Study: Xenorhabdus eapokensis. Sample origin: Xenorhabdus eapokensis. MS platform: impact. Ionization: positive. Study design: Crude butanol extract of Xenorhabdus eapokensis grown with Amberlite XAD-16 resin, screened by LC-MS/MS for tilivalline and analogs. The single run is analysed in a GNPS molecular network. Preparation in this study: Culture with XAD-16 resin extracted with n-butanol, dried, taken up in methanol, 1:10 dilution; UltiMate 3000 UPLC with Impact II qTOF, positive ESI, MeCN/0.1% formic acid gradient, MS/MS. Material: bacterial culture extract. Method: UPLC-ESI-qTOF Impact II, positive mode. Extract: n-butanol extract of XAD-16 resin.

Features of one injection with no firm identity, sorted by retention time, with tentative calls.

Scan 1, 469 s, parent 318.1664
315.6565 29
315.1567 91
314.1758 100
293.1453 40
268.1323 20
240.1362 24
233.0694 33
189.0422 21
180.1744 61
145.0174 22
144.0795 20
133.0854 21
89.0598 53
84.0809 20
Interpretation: Low-mass fragments fit 89.0598 C4H9O2+, 84.0809 C5H10N+. Commonly read as 89.0598 (polyethylene glycol unit), 84.0809 (lysine or pipecolate immonium), though other structures fit.

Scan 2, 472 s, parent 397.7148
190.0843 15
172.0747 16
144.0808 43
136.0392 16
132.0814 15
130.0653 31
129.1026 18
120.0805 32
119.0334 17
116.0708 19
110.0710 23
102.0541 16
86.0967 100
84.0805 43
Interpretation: Low-mass fragments fit 132.0814 C9H10N+, 130.0653 C9H8N+, 116.0708 C5H10NO2+, 102.0541 C4H8NO2+, 86.0967 C5H12N+, 84.0805 C5H10N+. Commonly read as 130.0653 (indole methylene), 86.0967 (leucine or isoleucine immonium), 84.0805 (lysine or pipecolate immonium), though other structures fit.

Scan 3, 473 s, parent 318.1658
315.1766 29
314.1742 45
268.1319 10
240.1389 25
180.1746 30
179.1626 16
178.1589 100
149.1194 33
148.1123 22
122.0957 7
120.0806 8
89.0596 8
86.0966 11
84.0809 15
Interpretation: Low-mass fragments fit 148.1123 C10H14N+, 89.0596 C4H9O2+, 86.0966 C5H12N+, 84.0809 C5H10N+.

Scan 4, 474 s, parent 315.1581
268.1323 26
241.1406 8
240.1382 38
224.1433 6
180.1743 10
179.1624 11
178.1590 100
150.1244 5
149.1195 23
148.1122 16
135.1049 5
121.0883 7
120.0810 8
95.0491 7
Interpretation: Low-mass fragments fit 148.1122 C10H14N+, 120.0810 C8H10N+.

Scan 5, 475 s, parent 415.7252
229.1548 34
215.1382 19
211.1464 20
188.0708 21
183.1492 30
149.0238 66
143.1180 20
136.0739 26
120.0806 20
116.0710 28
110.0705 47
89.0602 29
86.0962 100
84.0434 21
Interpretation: Low-mass fragments fit 116.0710 C5H10NO2+, 89.0602 C4H9O2+, 86.0962 C5H12N+. Commonly read as 89.0602 (polyethylene glycol unit), 86.0962 (leucine or isoleucine immonium), though other structures fit.

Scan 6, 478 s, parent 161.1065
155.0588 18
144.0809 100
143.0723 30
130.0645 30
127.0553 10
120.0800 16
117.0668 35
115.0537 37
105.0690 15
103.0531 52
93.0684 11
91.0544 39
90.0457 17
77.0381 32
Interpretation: Ion C10H13N2+, likely [M+H]+ of C10H12N2; structure open. Estimated probability 0.88.
Annotated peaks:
m/z 130.0645 C9H8N+ (CH5N lost)
m/z 120.0800 C8H10N+ (C2H3N lost)
m/z 115.0537 C9H7+ (CH6N2 lost)
m/z 105.0690 C8H9+ (C2H4N2 lost)
m/z 103.0531 C8H7+ (C2H6N2 lost)
m/z 93.0684 C7H9+ (C3H4N2 lost)
m/z 91.0544 C7H7+ (C3H6N2 lost)
m/z 77.0381 C6H5+ (C4H8N2 lost)
Ranked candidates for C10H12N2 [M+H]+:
Tryptamine, NCCc1c[nH]c2ccccc12, p=0.07
Anatabine, C1=CCC(c2cccnc2)NC1, p=0.04
4,5-dihydro-3H-2-benzazepin-1-amine, NC1=NCCCc2ccccc21, p=0.03
something else, p=0.86

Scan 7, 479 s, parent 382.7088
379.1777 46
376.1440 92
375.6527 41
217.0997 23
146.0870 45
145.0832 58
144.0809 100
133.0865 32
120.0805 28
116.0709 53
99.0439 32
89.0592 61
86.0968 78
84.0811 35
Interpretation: Low-mass fragments fit 116.0709 C5H10NO2+, 89.0592 C4H9O2+, 86.0968 C5H12N+, 84.0811 C5H10N+. Commonly read as 89.0592 (polyethylene glycol unit), 86.0968 (leucine or isoleucine immonium), 84.0811 (lysine or pipecolate immonium), though other structures fit.

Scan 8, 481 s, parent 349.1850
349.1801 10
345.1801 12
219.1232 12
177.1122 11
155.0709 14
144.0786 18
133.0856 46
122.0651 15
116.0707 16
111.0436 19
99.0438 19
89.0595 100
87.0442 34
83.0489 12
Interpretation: Low-mass fragments fit 116.0707 C5H10NO2+, 89.0595 C4H9O2+, 87.0442 C4H7O2+. Commonly read as 89.0595 (polyethylene glycol unit), though other structures fit.

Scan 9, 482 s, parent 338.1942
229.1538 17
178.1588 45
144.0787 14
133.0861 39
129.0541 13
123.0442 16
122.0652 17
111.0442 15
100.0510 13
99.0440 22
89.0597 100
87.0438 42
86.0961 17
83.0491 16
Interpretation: Low-mass fragments fit 89.0597 C4H9O2+, 87.0438 C4H7O2+, 86.0961 C5H12N+. Commonly read as 89.0597 (polyethylene glycol unit), 86.0961 (leucine or isoleucine immonium), though other structures fit.

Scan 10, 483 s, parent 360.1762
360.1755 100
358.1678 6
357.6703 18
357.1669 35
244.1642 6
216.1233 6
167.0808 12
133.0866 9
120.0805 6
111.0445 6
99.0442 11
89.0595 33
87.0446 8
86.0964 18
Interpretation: Low-mass fragments fit 89.0595 C4H9O2+, 87.0446 C4H7O2+, 86.0964 C5H12N+. Commonly read as 89.0595 (polyethylene glycol unit), 86.0964 (leucine or isoleucine immonium), though other structures fit.

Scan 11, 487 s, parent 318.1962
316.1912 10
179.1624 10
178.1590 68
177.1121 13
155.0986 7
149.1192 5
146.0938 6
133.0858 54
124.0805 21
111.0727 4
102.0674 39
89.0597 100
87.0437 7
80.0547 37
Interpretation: Low-mass fragments fit 89.0597 C4H9O2+, 87.0437 C4H7O2+. Commonly read as 89.0597 (polyethylene glycol unit), though other structures fit.

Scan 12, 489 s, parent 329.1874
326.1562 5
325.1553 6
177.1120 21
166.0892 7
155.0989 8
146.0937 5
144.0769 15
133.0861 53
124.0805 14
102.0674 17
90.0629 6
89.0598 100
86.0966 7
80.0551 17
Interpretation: Low-mass fragments fit 89.0598 C4H9O2+, 86.0966 C5H12N+. Commonly read as 89.0598 (polyethylene glycol unit), though other structures fit.

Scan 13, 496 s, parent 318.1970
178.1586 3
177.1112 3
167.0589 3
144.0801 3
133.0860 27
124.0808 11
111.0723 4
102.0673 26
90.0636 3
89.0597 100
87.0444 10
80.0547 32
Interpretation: Low-mass fragments fit 89.0597 C4H9O2+, 87.0444 C4H7O2+. Commonly read as 89.0597 (polyethylene glycol unit), though other structures fit.

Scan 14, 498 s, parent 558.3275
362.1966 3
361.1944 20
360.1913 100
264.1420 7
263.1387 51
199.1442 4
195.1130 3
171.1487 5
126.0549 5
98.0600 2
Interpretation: [M+H]+ of C29H43N5O6; probably CC(C)C(N)C(=O)NC(C(=O)N1CCCC1C(=O)N1CCCC1C(=O)NC(Cc1ccccc1)C(=O)O)C(C)C or a near isomer. Estimated probability 0.79.
Annotated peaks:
m/z 360.1913 C19H26N3O4+
m/z 263.1387 C14H19N2O3+
m/z 171.1487 C9H19N2O+
m/z 126.0549 C6H8NO2+
Ranked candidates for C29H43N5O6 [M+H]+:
CC(C)C(N)C(=O)NC(C(=O)N1CCCC1C(=O)N1CCCC1C(=O)NC(Cc1ccccc1)C(=O)O)C(C)C, p=0.79
something else, p=0.21

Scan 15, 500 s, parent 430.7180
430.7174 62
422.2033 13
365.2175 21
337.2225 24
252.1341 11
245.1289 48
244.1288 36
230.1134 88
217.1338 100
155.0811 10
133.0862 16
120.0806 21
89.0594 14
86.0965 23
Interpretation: Low-mass fragments fit 89.0594 C4H9O2+, 86.0965 C5H12N+. Commonly read as 86.0965 (leucine or isoleucine immonium), though other structures fit.

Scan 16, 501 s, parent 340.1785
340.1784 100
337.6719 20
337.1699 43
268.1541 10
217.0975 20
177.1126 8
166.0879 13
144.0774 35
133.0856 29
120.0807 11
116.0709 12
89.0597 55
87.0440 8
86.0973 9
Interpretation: Low-mass fragments fit 120.0807 C8H10N+, 116.0709 C5H10NO2+, 89.0597 C4H9O2+, 87.0440 C4H7O2+, 86.0973 C5H12N+. Commonly read as 120.0807 (phenylalanine immonium), 89.0597 (polyethylene glycol unit), 86.0973 (leucine or isoleucine immonium), though other structures fit.

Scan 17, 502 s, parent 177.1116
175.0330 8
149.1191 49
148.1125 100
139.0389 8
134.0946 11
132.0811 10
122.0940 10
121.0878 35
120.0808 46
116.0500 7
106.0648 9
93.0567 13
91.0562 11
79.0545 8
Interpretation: Low-mass fragments fit 120.0808 C8H10N+. Commonly read as 120.0808 (phenylalanine immonium), though other structures fit.

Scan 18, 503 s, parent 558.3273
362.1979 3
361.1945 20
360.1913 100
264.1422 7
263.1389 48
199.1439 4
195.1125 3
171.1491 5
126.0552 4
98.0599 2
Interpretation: [M+H]+ of C29H43N5O6; probably CC(C)C(N)C(=O)NC(C(=O)N1CCCC1C(=O)N1CCCC1C(=O)NC(Cc1ccccc1)C(=O)O)C(C)C or a near isomer. Likely class: Polypeptides. Estimated probability 0.79.
Annotated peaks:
m/z 360.1913 C19H26N3O4+
m/z 263.1389 C14H19N2O3+
m/z 171.1491 C9H19N2O+
m/z 126.0552 C6H8NO2+
Ranked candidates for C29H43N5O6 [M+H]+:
CC(C)C(N)C(=O)NC(C(=O)N1CCCC1C(=O)N1CCCC1C(=O)NC(Cc1ccccc1)C(=O)O)C(C)C, p=0.79
something else, p=0.21

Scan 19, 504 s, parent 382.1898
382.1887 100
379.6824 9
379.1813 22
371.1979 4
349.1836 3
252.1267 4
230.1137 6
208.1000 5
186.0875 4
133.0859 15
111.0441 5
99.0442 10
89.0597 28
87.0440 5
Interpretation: Low-mass fragments fit 89.0597 C4H9O2+, 87.0440 C4H7O2+. Commonly read as 89.0597 (polyethylene glycol unit), though other structures fit.

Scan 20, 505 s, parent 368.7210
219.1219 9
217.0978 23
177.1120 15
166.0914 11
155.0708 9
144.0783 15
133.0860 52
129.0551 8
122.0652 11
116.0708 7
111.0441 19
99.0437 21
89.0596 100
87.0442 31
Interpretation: Low-mass fragments fit 116.0708 C5H10NO2+, 89.0596 C4H9O2+, 87.0442 C4H7O2+. Commonly read as 89.0596 (polyethylene glycol unit), though other structures fit.

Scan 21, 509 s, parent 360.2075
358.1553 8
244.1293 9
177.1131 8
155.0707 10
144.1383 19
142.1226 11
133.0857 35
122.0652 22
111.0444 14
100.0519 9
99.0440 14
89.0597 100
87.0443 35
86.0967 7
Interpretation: Low-mass fragments fit 89.0597 C4H9O2+, 87.0443 C4H7O2+, 86.0967 C5H12N+. Commonly read as 89.0597 (polyethylene glycol unit), though other structures fit.

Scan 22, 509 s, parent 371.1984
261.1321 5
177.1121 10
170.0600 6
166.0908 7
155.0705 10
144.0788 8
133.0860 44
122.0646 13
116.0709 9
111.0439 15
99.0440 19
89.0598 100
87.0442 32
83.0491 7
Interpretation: Low-mass fragments fit 116.0709 C5H10NO2+, 89.0598 C4H9O2+, 87.0442 C4H7O2+. Commonly read as 89.0598 (polyethylene glycol unit), though other structures fit. Tentative formulas, best first: C18H31N2O4S+ (97% of fragment height).

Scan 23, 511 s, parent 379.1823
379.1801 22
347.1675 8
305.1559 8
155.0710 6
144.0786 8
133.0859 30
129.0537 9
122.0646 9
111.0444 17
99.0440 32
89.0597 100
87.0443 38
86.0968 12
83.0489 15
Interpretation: Low-mass fragments fit 89.0597 C4H9O2+, 87.0443 C4H7O2+, 86.0968 C5H12N+. Commonly read as 89.0597 (polyethylene glycol unit), though other structures fit.

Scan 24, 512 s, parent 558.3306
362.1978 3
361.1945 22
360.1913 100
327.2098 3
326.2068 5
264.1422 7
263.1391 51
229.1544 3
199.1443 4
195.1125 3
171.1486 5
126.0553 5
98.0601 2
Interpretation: [M+H]+ of C29H43N5O6; probably CC(C)C(N)C(=O)NC(C(=O)N1CCCC1C(=O)N1CCCC1C(=O)NC(Cc1ccccc1)C(=O)O)C(C)C or a near isomer. Likely class: Polypeptides. Estimated probability 0.78.
Annotated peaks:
m/z 360.1913 C19H26N3O4+
m/z 326.2068 C16H28N3O4+
m/z 263.1391 C14H19N2O3+
m/z 199.1443 C10H19N2O2+
m/z 171.1486 C9H19N2O+
m/z 126.0553 C6H8NO2+
Ranked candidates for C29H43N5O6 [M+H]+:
CC(C)C(N)C(=O)NC(C(=O)N1CCCC1C(=O)N1CCCC1C(=O)NC(Cc1ccccc1)C(=O)O)C(C)C, p=0.78
something else, p=0.22

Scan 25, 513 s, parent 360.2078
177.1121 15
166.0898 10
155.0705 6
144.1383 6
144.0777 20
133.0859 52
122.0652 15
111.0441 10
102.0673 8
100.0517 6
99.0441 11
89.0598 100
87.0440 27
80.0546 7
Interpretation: Low-mass fragments fit 89.0598 C4H9O2+, 87.0440 C4H7O2+. Commonly read as 89.0598 (polyethylene glycol unit), though other structures fit.

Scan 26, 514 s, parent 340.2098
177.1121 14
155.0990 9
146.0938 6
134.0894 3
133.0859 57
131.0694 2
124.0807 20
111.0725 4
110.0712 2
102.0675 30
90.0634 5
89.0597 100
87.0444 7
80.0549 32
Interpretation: Low-mass fragments fit 89.0597 C4H9O2+, 87.0444 C4H7O2+. Commonly read as 89.0597 (polyethylene glycol unit), though other structures fit.

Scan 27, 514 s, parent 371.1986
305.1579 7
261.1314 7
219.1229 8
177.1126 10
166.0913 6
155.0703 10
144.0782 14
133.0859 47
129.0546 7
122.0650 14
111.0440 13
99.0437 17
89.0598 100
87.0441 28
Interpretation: Low-mass fragments fit 89.0598 C4H9O2+, 87.0441 C4H7O2+. Commonly read as 89.0598 (polyethylene glycol unit), though other structures fit. Tentative formulas, best first: C18H31N2O4S+ (84% of fragment height).

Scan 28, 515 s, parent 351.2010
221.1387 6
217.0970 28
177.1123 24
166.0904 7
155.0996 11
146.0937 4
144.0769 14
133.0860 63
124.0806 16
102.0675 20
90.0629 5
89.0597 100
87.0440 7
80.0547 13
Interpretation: Low-mass fragments fit 89.0597 C4H9O2+, 87.0440 C4H7O2+. Commonly read as 89.0597 (polyethylene glycol unit), though other structures fit.

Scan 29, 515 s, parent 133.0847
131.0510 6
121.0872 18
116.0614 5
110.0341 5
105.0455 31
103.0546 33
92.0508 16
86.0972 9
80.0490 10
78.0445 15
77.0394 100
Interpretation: Unknown.
